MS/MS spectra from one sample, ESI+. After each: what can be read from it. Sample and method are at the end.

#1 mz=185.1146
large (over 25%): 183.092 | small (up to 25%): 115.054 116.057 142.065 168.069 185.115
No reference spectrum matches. No formula scored well. Eluted at 5.4 min.

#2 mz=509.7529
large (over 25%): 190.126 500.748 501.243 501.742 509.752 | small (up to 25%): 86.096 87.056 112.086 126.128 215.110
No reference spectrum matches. No formula scored well. By mass alone: 126.128 C8H16N+, 112.086 C5H10N3+, 87.056 C3H7N2O+, 86.096 C5H12N+. Often a marker: 86.096 (leucine or isoleucine immonium); isomers are possible. Eluted at 5.5 min.

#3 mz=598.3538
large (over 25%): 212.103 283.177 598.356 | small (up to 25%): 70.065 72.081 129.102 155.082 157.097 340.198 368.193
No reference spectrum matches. No formula scored well. By mass alone: 157.097 C7H13N2O2+, 155.082 C7H11N2O2+, 129.102 C6H13N2O+, 72.081 C4H10N+, 70.065 C4H8N+. Often a marker: 70.065 (proline immonium); isomers are possible. Eluted at 6.0 min.

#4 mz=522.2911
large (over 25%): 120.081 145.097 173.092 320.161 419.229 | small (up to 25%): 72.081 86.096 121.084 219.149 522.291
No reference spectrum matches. No formula scored well. By mass alone: 173.092 C7H13N2O3+, 145.097 C6H13N2O2+, 120.081 C8H10N+, 72.081 C4H10N+. Often a marker: 120.081 (phenylalanine immonium); isomers are possible. Eluted at 6.0 min.

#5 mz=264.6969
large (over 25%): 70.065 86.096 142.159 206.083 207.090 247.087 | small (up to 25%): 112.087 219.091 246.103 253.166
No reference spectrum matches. No formula scored well. Eluted at 6.4 min.

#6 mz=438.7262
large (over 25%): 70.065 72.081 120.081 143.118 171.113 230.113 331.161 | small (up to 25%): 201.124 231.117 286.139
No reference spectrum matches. No formula scored well. By mass alone: 171.113 C8H15N2O2+, 143.118 C7H15N2O+, 120.081 C8H10N+, 72.081 C4H10N+, 70.065 C4H8N+. Often a marker: 120.081 (phenylalanine immonium), 70.065 (proline immonium); isomers are possible. Eluted at 6.6 min.

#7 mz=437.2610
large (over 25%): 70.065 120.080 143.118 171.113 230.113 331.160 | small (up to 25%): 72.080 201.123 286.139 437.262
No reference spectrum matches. No formula scored well. By mass alone: 171.113 C8H15N2O2+, 143.118 C7H15N2O+, 120.080 C8H10N+, 72.080 C4H10N+, 70.065 C4H8N+. Often a marker: 120.080 (phenylalanine immonium), 70.065 (proline immonium); isomers are possible. Eluted at 6.6 min.

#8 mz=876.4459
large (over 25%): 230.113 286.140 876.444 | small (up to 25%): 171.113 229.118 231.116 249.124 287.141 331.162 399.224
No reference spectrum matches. No formula scored well. By mass alone: 171.113 C8H15N2O2+. Eluted at 6.6 min.

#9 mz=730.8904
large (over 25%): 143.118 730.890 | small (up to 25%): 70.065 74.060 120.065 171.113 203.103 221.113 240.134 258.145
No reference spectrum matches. No formula scored well. By mass alone: 171.113 C8H15N2O2+, 143.118 C7H15N2O+, 120.065 C4H10NO3+, 74.060 C3H8NO+, 70.065 C4H8N+. Often a marker: 70.065 (proline immonium); isomers are possible. Eluted at 6.8 min.

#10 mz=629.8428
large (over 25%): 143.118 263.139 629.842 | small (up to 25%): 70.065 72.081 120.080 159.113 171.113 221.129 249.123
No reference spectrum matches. No formula scored well. By mass alone: 171.113 C8H15N2O2+, 159.113 C7H15N2O2+, 143.118 C7H15N2O+, 120.080 C8H10N+, 72.081 C4H10N+, 70.065 C4H8N+. Often a marker: 120.080 (phenylalanine immonium), 70.065 (proline immonium); isomers are possible. Eluted at 6.9 min.

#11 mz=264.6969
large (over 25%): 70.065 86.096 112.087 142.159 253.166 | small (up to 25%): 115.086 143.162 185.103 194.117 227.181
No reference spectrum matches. No formula scored well. Eluted at 7.1 min.

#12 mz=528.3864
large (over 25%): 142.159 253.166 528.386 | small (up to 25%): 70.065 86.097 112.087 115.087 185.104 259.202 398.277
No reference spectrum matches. No formula scored well. By mass alone: 142.159 C9H20N+, 115.087 C5H11N2O+, 86.097 C5H12N+, 70.065 C4H8N+. Often a marker: 86.097 (leucine or isoleucine immonium), 70.065 (proline immonium); isomers are possible. Eluted at 7.2 min.

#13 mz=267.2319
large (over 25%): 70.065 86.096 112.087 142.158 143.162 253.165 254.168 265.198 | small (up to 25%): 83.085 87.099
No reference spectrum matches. No formula scored well. By mass alone: 83.085 C6H11+. Eluted at 7.2 min.

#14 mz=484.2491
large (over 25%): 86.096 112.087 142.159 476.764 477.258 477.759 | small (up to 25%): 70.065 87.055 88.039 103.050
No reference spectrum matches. No formula scored well. By mass alone: 142.159 C9H20N+, 112.087 C5H10N3+, 103.050 C3H7N2O2+, 88.039 C3H6NO2+, 87.055 C3H7N2O+, 86.096 C5H12N+, 70.065 C4H8N+. Often a marker: 86.096 (leucine or isoleucine immonium), 70.065 (proline immonium); isomers are possible. Eluted at 7.2 min.

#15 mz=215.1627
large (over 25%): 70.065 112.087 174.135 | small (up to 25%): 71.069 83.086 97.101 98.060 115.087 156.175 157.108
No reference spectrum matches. No formula scored well. By mass alone: 174.135 C6H16N5O+, 157.108 C6H13N4O+, 112.087 C5H10N3+, 97.101 C7H13+, 83.086 C6H11+. Eluted at 7.3 min.

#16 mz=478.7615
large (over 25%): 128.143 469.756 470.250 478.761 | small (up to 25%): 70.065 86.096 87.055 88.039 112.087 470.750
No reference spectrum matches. No formula scored well. By mass alone: 128.143 C8H18N+, 112.087 C5H10N3+, 88.039 C3H6NO2+, 87.055 C3H7N2O+, 86.096 C5H12N+, 70.065 C4H8N+. Often a marker: 86.096 (leucine or isoleucine immonium), 70.065 (proline immonium); isomers are possible. Eluted at 7.4 min.

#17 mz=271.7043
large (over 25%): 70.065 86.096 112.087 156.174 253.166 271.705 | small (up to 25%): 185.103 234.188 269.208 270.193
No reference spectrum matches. No formula scored well. By mass alone: 70.065 C4H8N+. Often a marker: 70.065 (proline immonium); isomers are possible. Eluted at 7.5 min.

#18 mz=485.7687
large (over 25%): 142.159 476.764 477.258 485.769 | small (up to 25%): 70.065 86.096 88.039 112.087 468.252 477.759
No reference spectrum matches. No formula scored well. By mass alone: 142.159 C9H20N+, 112.087 C5H10N3+, 88.039 C3H6NO2+, 86.096 C5H12N+, 70.065 C4H8N+. Often a marker: 86.096 (leucine or isoleucine immonium); isomers are possible. Eluted at 7.5 min.

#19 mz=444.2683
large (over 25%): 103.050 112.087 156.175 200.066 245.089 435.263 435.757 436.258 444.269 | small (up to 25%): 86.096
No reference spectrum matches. No formula scored well. By mass alone: 156.175 C10H22N+, 112.087 C5H10N3+, 103.050 C3H7N2O2+, 86.096 C5H12N+. Often a marker: 86.096 (leucine or isoleucine immonium); isomers are possible. Eluted at 7.5 min.

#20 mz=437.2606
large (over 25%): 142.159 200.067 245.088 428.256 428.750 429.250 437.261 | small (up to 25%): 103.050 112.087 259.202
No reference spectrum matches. No formula scored well. By mass alone: 142.159 C9H20N+, 112.087 C5H10N3+, 103.050 C3H7N2O2+. Eluted at 7.6 min.

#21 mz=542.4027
large (over 25%): 156.175 [C10H22N+] 253.166 [C12H21N4O2+] 542.402 [C26H52N7O5+ precursor] | small (up to 25%): 86.096 [C5H12N+] 112.086 [C5H10N3+] 113.071 [C5H9N2O+] 131.118 [C6H15N2O+] 185.103 [C7H13N4O2+] 273.217 [C14H29N2O3+] 412.292 [C20H38N5O4+]
Best ion formula, uncertain: C26H52N7O5+. Estimated probability 0.70. Eluted at 7.7 min.

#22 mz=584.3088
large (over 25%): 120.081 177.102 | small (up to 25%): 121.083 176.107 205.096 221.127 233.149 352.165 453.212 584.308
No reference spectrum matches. No formula scored well. By mass alone: 120.081 C8H10N+. Often a marker: 120.081 (phenylalanine immonium); isomers are possible. Eluted at 7.8 min.

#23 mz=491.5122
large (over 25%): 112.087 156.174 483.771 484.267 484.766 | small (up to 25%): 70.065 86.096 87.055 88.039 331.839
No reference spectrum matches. No formula scored well. By mass alone: 156.174 C10H22N+, 112.087 C5H10N3+, 88.039 C3H6NO2+, 87.055 C3H7N2O+, 86.096 C5H12N+, 70.065 C4H8N+. Often a marker: 86.096 (leucine or isoleucine immonium), 70.065 (proline immonium); isomers are possible. Eluted at 7.8 min.

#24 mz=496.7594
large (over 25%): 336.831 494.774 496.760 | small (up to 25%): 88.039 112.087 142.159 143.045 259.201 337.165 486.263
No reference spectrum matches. No formula scored well. By mass alone: 143.045 C5H7N2O3+, 142.159 C9H20N+, 112.087 C5H10N3+, 88.039 C3H6NO2+. Eluted at 7.9 min.

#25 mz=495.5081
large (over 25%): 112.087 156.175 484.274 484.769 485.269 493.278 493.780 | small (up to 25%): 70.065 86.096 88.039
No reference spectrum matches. No formula scored well. By mass alone: 156.175 C10H22N+, 112.087 C5H10N3+, 88.039 C3H6NO2+, 86.096 C5H12N+, 70.065 C4H8N+. Often a marker: 86.096 (leucine or isoleucine immonium), 70.065 (proline immonium); isomers are possible. Eluted at 8.0 min.

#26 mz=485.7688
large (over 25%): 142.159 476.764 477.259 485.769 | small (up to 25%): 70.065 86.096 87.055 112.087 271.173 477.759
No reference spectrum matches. No formula scored well. By mass alone: 142.159 C9H20N+, 112.087 C5H10N3+, 87.055 C3H7N2O+, 86.096 C5H12N+, 70.065 C4H8N+. Often a marker: 86.096 (leucine or isoleucine immonium), 70.065 (proline immonium); isomers are possible. Eluted at 8.0 min.

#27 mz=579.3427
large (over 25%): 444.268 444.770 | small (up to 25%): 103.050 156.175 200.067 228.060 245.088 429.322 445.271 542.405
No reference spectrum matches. No formula scored well. By mass alone: 156.175 C10H22N+, 103.050 C3H7N2O2+. Eluted at 8.1 min.

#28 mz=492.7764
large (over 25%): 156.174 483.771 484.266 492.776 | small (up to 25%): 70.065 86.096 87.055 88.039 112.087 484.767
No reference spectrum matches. No formula scored well. By mass alone: 156.174 C10H22N+, 112.087 C5H10N3+, 88.039 C3H6NO2+, 87.055 C3H7N2O+, 86.096 C5H12N+, 70.065 C4H8N+. Often a marker: 86.096 (leucine or isoleucine immonium), 70.065 (proline immonium); isomers are possible. Eluted at 8.1 min.

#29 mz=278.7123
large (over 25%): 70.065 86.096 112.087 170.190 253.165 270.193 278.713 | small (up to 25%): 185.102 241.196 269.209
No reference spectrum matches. No formula scored well. By mass alone: 70.065 C4H8N+. Often a marker: 70.065 (proline immonium); isomers are possible. Eluted at 8.2 min.

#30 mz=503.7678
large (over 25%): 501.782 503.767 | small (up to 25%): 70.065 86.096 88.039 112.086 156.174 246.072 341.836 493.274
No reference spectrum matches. No formula scored well. By mass alone: 156.174 C10H22N+, 112.086 C5H10N3+, 88.039 C3H6NO2+, 86.096 C5H12N+, 70.065 C4H8N+. Often a marker: 86.096 (leucine or isoleucine immonium), 70.065 (proline immonium); isomers are possible. Eluted at 8.3 min.

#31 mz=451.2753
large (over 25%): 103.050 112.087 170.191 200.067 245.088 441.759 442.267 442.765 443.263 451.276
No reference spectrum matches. No formula scored well. By mass alone: 170.191 C11H24N+, 112.087 C5H10N3+, 103.050 C3H7N2O2+. Eluted at 8.3 min.

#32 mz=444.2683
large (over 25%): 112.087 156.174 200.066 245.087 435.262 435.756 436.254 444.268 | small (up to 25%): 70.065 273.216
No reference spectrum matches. No formula scored well. By mass alone: 156.174 C10H22N+, 112.087 C5H10N3+, 70.065 C4H8N+. Often a marker: 70.065 (proline immonium); isomers are possible. Eluted at 8.3 min.

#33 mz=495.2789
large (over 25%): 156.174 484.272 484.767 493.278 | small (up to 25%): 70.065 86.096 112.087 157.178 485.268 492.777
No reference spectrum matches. No formula scored well. By mass alone: 156.174 C10H22N+, 112.087 C5H10N3+, 86.096 C5H12N+, 70.065 C4H8N+. Eluted at 8.4 min.

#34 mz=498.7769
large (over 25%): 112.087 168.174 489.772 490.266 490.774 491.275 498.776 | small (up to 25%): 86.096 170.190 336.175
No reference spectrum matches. No formula scored well. By mass alone: 170.190 C11H24N+, 112.087 C5H10N3+, 86.096 C5H12N+. Often a marker: 86.096 (leucine or isoleucine immonium); isomers are possible. Eluted at 8.5 min.

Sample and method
Sample origin: Pseudoalteromonas
Acquired on: impact II
Run details: material: bacterial culture from coral isolate; extract: dried (lyophilized) material
MassIVE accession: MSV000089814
